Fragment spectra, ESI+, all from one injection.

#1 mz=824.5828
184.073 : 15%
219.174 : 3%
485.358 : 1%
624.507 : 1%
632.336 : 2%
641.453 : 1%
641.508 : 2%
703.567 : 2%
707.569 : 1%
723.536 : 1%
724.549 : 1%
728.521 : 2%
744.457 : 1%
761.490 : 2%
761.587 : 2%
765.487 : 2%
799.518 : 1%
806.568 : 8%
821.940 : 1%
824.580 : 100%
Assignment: Probably PC 38:5;O, C46H82NO9P, as [M+H]+. RT = 5.4 min.
Assigned peaks: m/z 184.073 C5H15NO4P+; m/z 219.174 C15H23O+; m/z 641.453 C36H66O7P+; m/z 728.521 C40H75NO8P+ loss of C6H8O; m/z 806.568 C46H81NO8P+ loss of H2O; m/z 824.580 C46H83NO9P+ (precursor)

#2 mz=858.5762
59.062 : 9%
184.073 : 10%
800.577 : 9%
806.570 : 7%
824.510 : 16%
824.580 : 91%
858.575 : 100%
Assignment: Tentative composition C50H76N5O7+. Another ion of the same compound would help confirm this. Some main peaks are unassigned, so the spectrum may be mixed. RT = 5.4 min

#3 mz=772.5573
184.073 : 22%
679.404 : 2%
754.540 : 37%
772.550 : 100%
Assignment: A weak lead: PC 34:3;O, C42H78NO9P, [M+H]+. RT = 5.4 min.
Assigned peaks: m/z 184.073 C5H15NO4P+; m/z 754.540 C42H77NO8P+ loss of H2O; m/z 772.550 C42H79NO9P+ (precursor)

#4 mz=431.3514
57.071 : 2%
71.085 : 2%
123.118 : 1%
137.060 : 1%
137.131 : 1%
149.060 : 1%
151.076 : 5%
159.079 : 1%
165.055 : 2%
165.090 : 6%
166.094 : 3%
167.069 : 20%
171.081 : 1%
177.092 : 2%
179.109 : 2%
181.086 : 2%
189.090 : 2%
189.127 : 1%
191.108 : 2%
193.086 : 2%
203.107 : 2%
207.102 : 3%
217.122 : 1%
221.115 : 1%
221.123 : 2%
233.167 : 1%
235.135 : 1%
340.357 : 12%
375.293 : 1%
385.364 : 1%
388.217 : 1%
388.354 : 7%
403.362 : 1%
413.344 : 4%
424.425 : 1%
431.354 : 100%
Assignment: Tentative composition C28H47O3+. This scan alone may not settle the call. RT = 5.5 min.
Structure candidates for C28H46O3 [M+H]+, most likely first: 0.07 CC1=C(C)C2=C(CCC(C)(CCCC(C)CCCC(C)CCCC(C)C)O2)C(=O)C1=O; 0.04 CC(=CCC1=C(O)C(C)=C(C)C(=O)C1=O)CCCC(C)CCCC(C)CCCC(C)C; 0.03 Cc1c(O)cc2c(c1C)OC(C)(CCCC(C)CCCC(C)CCCC(C)C)CC2=O; 0.86 not listed
Assigned peaks: m/z 57.071 C4H9+; m/z 71.085 C5H11+; m/z 123.118 C9H15+; m/z 137.060 C8H9O2+; m/z 137.131 C10H17+; m/z 149.060 C9H9O2+; m/z 151.076 C9H11O2+; m/z 165.055 C9H9O3+; m/z 165.090 C10H13O2+; m/z 167.069 C9H11O3+; m/z 171.081 C12H11O+; m/z 177.092 C11H13O2+; m/z 181.086 C10H13O3+; m/z 189.090 C12H13O2+; m/z 189.127 C13H17O+; m/z 191.108 C12H15O2+; m/z 193.086 C11H13O3+; m/z 203.107 C13H15O2+; m/z 207.102 C12H15O3+; m/z 217.122 C14H17O2+; m/z 221.115 C13H17O3+; m/z 375.293 C24H39O3+ loss of C4H8; m/z 413.344 C28H45O2+ loss of H2O; m/z 431.354 C28H47O3+ (precursor)

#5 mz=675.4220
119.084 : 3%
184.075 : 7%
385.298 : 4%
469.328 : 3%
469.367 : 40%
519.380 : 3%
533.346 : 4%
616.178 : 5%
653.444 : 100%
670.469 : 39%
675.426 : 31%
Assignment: Tentative composition C40H60NaO7+. Another ion of the same compound would help confirm this. Some main peaks are unassigned, so the spectrum may be mixed. RT = 5.5 min

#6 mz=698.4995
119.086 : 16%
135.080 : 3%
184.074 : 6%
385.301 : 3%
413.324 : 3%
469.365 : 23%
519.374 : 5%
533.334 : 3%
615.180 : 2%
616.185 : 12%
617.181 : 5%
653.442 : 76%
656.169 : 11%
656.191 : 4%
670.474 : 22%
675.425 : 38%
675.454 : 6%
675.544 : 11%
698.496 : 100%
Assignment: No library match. Formula: undetermined. Precursor loses C2H7N to 653.442. Small ions: 119.086 C9H11+. RT = 5.5 min

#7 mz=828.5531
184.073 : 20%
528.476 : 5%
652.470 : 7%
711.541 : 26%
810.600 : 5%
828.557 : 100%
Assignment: Tentative composition C48H79NO8P+. RT = 5.5 min.
Assigned peaks: m/z 184.073 C5H15NO4P+; m/z 528.476 C35H62NO2+; m/z 652.470 C37H67NO6P+; m/z 828.557 C48H79NO8P+ (precursor)

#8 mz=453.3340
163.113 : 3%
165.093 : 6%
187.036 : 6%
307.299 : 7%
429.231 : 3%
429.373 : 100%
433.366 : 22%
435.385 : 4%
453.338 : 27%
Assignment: Tentative composition C28H46NaO3+. Another ion of the same compound would help confirm this. Some main peaks are unassigned, so the spectrum may be mixed. RT = 5.5 min

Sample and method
Species: Mus musculus
Treatment: maternal Western high-fat diet, no BPA
Material: plasma
Time: 10 months
Data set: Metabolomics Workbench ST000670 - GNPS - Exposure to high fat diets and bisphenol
